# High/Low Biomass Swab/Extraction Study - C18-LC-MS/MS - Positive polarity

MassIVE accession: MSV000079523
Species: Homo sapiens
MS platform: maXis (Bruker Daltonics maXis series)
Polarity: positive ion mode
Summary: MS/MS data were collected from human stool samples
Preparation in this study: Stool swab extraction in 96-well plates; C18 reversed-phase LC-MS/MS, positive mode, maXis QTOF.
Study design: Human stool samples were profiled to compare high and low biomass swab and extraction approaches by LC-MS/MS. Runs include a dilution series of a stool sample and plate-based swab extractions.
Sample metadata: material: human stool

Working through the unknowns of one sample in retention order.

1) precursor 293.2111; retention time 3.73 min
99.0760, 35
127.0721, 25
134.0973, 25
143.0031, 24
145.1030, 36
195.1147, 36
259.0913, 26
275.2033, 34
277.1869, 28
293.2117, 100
Best ion formula, uncertain: C18H29O3+. This scan alone may not settle the call. Some main peaks are unassigned, so the spectrum may be mixed.

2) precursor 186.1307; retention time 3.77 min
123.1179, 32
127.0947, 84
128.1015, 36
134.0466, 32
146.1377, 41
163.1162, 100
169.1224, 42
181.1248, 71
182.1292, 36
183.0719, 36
By mass alone: 123.1179 C9H15+. No formula scored well. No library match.

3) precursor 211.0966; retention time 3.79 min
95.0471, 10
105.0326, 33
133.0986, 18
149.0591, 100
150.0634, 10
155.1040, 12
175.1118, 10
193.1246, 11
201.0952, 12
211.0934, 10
Best ion formula, uncertain: C11H15O4+.
Candidates for C11H14O4 [M+H]+, with the chance of each: 0.12 2-(2-Hydroxyethoxy)ethyl benzoate, O=C(OCCOCCO)c1ccccc1 | 0.88 something else

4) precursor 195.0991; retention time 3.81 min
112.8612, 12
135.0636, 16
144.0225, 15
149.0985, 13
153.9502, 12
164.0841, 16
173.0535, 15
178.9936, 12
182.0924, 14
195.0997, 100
Ion formula C9H16NaO3+; adduct and structure open. This ion alone may not settle the call. Some main peaks are unassigned, so the spectrum may be mixed.

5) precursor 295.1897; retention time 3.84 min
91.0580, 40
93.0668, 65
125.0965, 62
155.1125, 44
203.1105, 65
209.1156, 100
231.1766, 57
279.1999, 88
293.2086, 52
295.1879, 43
Best ion formula, uncertain: C17H27O4+. This scan alone may not settle the call. Some main peaks are unassigned, so the spectrum may be mixed.

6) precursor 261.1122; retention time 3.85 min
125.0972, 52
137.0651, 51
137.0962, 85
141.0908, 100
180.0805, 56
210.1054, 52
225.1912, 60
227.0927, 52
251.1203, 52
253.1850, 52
Best ion formula, uncertain: C15H17O4+. Some main peaks are unassigned, so the spectrum may be mixed.

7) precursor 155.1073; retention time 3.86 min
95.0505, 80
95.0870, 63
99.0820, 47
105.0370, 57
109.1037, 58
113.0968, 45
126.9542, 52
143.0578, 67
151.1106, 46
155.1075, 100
Precursor loses C2H2O to 113.0968, C2H4O2 to 95.0870. By mass alone: 99.0820 C6H11O+, 95.0870 C7H11+, 95.0505 C6H7O+. No formula scored well. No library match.

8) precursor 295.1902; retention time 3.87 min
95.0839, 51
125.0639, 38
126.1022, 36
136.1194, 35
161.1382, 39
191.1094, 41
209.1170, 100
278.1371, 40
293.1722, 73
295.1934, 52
Best ion formula, uncertain: C17H27O4+. This scan alone may not settle the call. Some main peaks are unassigned, so the spectrum may be mixed.

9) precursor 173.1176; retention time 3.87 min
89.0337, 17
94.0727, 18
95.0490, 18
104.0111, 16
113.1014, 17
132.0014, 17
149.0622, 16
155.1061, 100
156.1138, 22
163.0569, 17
Precursor loses H2O to 155.1061. Likely formula C9H16O3 ([M+H]+, ion C9H17O3+).

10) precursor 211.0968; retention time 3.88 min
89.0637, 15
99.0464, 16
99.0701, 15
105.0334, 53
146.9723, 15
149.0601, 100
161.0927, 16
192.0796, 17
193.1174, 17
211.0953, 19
Likely formula C11H14O4 ([M+H]+, ion C11H15O4+). Some main peaks are unassigned, so the spectrum may be mixed.

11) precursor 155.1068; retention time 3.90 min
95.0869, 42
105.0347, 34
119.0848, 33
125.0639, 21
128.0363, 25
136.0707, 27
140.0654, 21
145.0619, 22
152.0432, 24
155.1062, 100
Precursor loses 2 H2O to 119.0848. Likely formula C9H14O2 ([M+H]+, ion C9H15O2+). Some main peaks are unassigned, so the spectrum may be mixed.

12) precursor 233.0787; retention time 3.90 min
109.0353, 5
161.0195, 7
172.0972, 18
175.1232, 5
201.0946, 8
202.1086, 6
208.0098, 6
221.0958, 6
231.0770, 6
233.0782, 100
Best ion formula, uncertain: C11H14NaO4+. This ion alone may not settle the call.

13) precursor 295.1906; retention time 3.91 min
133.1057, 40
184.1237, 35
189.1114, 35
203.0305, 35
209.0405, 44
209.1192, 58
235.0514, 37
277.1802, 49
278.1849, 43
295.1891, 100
Precursor loses H2O to 277.1802. Best ion formula, uncertain: C17H27O4+. Some main peaks are unassigned, so the spectrum may be mixed.

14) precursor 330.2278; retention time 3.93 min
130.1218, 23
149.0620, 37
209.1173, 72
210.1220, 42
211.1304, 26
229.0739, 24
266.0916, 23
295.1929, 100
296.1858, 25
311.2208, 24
Best ion formula, uncertain: C17H32NO5+. Some main peaks are unassigned, so the spectrum may be mixed.

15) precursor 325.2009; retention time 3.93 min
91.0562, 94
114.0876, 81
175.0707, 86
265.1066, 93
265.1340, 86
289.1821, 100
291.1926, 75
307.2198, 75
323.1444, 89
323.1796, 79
Best ion formula, uncertain: C18H29O5+. This scan alone may not settle the call. Some main peaks are unassigned, so the spectrum may be mixed.

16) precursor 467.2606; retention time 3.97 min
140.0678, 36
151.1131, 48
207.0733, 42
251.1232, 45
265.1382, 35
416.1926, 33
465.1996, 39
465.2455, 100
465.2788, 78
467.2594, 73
By mass alone: 151.1131 C10H15O+. No formula scored well. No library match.

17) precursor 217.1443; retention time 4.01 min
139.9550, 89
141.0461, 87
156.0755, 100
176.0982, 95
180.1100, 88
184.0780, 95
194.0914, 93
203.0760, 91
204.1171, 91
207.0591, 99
Ion formula C11H21O4+; adduct and structure open. This scan alone may not settle the call. Some main peaks are unassigned, so the spectrum may be mixed.

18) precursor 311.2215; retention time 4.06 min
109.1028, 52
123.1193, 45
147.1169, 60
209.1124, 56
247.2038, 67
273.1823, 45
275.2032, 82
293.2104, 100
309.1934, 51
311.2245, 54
Precursor loses H2O to 293.2104, CH2O2 + H2O to 247.2038. Likely formula C18H30O4 ([M+H]+, ion C18H31O4+). Some main peaks are unassigned, so the spectrum may be mixed.

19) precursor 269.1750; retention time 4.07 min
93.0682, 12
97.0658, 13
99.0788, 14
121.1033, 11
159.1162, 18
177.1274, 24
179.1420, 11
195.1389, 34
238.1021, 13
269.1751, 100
Best ion formula, uncertain: C15H25O4+.

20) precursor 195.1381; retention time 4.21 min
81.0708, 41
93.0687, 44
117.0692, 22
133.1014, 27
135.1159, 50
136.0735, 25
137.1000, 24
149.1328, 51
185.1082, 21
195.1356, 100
Precursor loses CH2O2 to 149.1328, C2H4O2 to 135.1159. By mass alone: 149.1328 C11H17+, 133.1014 C10H13+, 81.0708 C6H9+. Ranked ion formulas (unconfirmed): C12H19O2+, score 0.74. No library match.

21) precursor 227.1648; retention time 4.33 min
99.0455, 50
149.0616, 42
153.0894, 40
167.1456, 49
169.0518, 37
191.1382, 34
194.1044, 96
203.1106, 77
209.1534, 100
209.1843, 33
Precursor loses H2O to 209.1534. Ion formula C13H23O3+; adduct and structure open. Some main peaks are unassigned, so the spectrum may be mixed.

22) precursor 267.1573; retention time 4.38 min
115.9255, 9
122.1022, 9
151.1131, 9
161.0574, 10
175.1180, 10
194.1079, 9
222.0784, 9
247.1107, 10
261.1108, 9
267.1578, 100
Best ion formula, uncertain: C15H23O4+. This scan alone may not settle the call.

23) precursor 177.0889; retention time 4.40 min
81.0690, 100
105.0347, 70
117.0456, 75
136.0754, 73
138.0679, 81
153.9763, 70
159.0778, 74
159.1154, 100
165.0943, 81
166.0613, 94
Precursor loses H2O to 159.0778. No formula scored well. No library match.

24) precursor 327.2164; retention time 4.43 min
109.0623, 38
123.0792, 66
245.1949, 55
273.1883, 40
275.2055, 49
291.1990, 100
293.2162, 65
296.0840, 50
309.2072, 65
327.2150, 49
Precursor loses H2O to 309.2072. Best ion formula, uncertain: C18H31O5+. Some main peaks are unassigned, so the spectrum may be mixed.

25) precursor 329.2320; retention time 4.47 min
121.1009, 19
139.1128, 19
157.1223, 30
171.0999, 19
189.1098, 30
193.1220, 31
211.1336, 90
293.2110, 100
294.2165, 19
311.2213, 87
Precursor loses H2O to 311.2213, 2 H2O to 293.2110. Likely formula C18H32O5 ([M+H]+, ion C18H33O5+).

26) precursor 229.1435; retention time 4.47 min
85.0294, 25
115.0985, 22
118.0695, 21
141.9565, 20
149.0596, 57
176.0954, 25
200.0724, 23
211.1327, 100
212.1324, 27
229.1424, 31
Precursor loses H2O to 211.1327. Best ion formula, uncertain: C12H21O4+. Some main peaks are unassigned, so the spectrum may be mixed.

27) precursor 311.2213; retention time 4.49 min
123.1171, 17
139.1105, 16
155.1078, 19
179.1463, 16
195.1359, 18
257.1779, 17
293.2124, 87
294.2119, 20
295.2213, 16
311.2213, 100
Precursor loses H2O to 293.2124. Ion formula C18H31O4+; adduct and structure open. This scan alone may not settle the call.

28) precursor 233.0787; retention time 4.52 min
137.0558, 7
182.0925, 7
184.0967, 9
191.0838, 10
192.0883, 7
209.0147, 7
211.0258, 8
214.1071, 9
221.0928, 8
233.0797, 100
Best ion formula, uncertain: C11H14NaO4+. This ion alone may not settle the call.

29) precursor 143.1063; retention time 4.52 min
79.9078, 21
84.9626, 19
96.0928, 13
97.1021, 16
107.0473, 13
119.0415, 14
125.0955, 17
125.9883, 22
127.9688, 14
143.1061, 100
Precursor loses H2O to 125.0955. Best ion formula, uncertain: C8H15O2+.

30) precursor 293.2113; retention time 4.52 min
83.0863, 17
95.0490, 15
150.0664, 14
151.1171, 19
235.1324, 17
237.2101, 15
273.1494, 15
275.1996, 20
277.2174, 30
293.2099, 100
Precursor loses H2O to 275.1996. Best ion formula, uncertain: C18H29O3+. Some main peaks are unassigned, so the spectrum may be mixed.

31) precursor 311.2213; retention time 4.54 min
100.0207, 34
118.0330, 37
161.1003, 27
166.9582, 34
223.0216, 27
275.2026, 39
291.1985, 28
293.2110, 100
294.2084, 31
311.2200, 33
Precursor loses H2O to 293.2110. Best ion formula, uncertain: C18H31O4+. Some main peaks are unassigned, so the spectrum may be mixed.

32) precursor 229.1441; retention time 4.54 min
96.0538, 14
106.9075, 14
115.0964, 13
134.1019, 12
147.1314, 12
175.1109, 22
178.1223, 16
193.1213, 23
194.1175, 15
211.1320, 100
Precursor loses H2O to 211.1320, 2 H2O to 193.1213, 3 H2O to 175.1109. Best ion formula, uncertain: C12H21O4+. Some main peaks are unassigned, so the spectrum may be mixed.

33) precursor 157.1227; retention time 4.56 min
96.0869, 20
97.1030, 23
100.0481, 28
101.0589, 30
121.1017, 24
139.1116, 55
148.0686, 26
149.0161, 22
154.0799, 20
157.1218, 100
Precursor loses H2O to 139.1116, 2 H2O to 121.1017, C4H8 to 101.0589. Likely formula C9H16O2 ([M+H]+, ion C9H17O2+).

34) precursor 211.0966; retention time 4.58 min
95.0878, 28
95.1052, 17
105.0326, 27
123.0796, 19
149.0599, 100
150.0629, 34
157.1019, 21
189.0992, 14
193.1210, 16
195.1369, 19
Best ion formula, uncertain: C11H15O4+. Some main peaks are unassigned, so the spectrum may be mixed.
